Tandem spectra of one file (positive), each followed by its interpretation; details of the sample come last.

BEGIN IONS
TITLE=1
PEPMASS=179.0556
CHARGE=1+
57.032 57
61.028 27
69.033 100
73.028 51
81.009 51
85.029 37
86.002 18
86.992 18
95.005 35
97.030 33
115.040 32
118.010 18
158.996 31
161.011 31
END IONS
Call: Ion C6H11O6+, likely [M+H]+ of C6H10O6; structure open. Elutes at 0.5 min.
Candidates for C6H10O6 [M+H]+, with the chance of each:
  3-keto-galactose, O=C1C(O)C(O)OC(CO)C1O 0.11
  6-dehydro-glucose, O=CC1OC(O)C(O)C(O)C1O 0.09
  Glucono-1,5-lactone, O=C1OC(CO)C(O)C(O)C1O 0.08
  none of these 0.72
Annotated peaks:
  115.040: C5H7O3+ loss of CH2O2 + H2O
  97.030: C5H5O2+ loss of CH6O4
  85.029: C4H5O2+ loss of C2H6O4
  73.028: C3H5O2+
  69.033: C4H5O+
  61.028: C2H5O2+
  57.032: C3H5O+

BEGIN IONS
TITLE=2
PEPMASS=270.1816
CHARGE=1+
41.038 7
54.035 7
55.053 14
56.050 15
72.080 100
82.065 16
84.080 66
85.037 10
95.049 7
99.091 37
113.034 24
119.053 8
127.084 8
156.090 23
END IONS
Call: Low-mass fragments fit 99.091 C5H11N2+, 84.080 C5H10N+, 72.080 C4H10N+, 56.050 C3H6N+, 55.053 C4H7+, 54.035 C3H4N+, 41.038 C3H5+. Possible markers: 84.080 (lysine or pipecolate immonium). Formula candidates: C13H24N3O3+ (score 0.22, explains 86%). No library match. Elutes at 0.7 min.

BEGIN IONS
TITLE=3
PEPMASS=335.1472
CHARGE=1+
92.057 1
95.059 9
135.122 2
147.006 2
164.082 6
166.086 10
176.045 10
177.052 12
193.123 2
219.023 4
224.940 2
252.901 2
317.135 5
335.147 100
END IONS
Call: Precursor loses H2O to 317.135. No confident formula. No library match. Elutes at 1.1 min.

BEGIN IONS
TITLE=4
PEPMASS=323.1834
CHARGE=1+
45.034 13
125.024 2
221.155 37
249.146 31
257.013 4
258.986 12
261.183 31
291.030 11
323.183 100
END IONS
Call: Low-mass fragments fit 45.034 C2H5O+. Formula candidates: C18H27O5+ (score 0.38, explains 72%). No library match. Elutes at 1.4 min.

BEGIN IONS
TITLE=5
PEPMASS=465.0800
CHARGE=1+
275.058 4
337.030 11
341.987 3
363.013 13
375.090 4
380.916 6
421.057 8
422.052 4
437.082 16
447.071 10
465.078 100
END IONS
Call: Tentative composition C22H18NaO10+. Another ion of the same compound would help confirm this. Elutes at 1.4 min.
Annotated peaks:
  465.078: precursor
  447.071: C22H16NaO9+ loss of H2O
  437.082: C21H18NaO9+ loss of CO

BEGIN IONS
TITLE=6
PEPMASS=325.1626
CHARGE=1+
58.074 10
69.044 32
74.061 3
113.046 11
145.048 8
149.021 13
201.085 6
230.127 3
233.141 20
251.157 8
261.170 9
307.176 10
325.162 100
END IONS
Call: Low-mass fragments fit 74.061 C3H8NO+, 69.044 C3H5N2+. No confident formula. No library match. Elutes at 2.1 min.

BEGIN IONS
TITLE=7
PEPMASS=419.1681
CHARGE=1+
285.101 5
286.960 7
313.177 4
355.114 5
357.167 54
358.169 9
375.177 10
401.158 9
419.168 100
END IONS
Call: Ion C20H28NaO8+, likely [M+Na]+ of C20H28O8; structure open. Elutes at 2.2 min.
Candidates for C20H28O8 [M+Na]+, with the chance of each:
  C=C1C2=CC(=O)C(C)(CC3OC(O)(C(C)CC)C(C)(C(=O)O)C3C(O)C1O)O2 0.10
  none of these 0.90
Annotated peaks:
  419.168: precursor
  401.158: C20H26NaO7+ loss of H2O
  375.177: C19H28NaO6+ loss of CO2
  357.167: C19H26NaO5+ loss of CH2O3
  313.177: C18H26NaO3+

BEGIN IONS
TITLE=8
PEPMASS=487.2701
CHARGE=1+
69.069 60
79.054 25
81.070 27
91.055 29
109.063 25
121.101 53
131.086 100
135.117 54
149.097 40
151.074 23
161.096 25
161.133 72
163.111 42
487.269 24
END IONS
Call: Tentative composition C28H39O7+. Elutes at 2.6 min.
Candidates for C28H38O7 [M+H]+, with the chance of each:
  Bongkrek acid, COC(CC=CC=CCCC=CCC(C)C=CC(=CC(=O)O)CC(=O)O)C(C)=CC=C(C)C(=O)O 0.35
  Alpha-Dihydrogedunol, CC(=O)OC1CC2C(C)(C)C(O)CCC2(C)C2CCC3(C)C(c4ccoc4)OC(=O)C4OC43C12C 0.03
  none of these 0.62
Annotated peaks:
  487.269: precursor
  163.111: C11H15O+
  161.133: C12H17+
  161.096: C11H13O+
  151.074: C9H11O2+
  149.097: C10H13O+
  135.117: C10H15+
  131.086: C10H11+
  121.101: C9H13+
  109.063: C7H9O+
  91.055: C7H7+
  81.070: C6H9+
  79.054: C6H7+
  69.069: C5H9+

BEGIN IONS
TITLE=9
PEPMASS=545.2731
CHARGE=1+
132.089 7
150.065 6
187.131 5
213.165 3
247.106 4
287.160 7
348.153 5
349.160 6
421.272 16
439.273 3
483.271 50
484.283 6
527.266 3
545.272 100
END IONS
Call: Formula candidates: C31H37N4O5+ (score 0.09, explains 94%). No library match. Elutes at 2.7 min.

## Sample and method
Source: Penicillium phoeniceum
Acquired on: 6545 Q-TOF LC/MS
Preparation in this study: Cultures grown 11 days at 25 C, extracted with methanol or diluted in acetonitrile, analysed by LC-MS on an Agilent 6545 Q-TOF.
Strain: DTO 259-B9
Genotype: wild type
Medium: CY90
Time: 11 days
Extract: diluted in acetonitrile
Data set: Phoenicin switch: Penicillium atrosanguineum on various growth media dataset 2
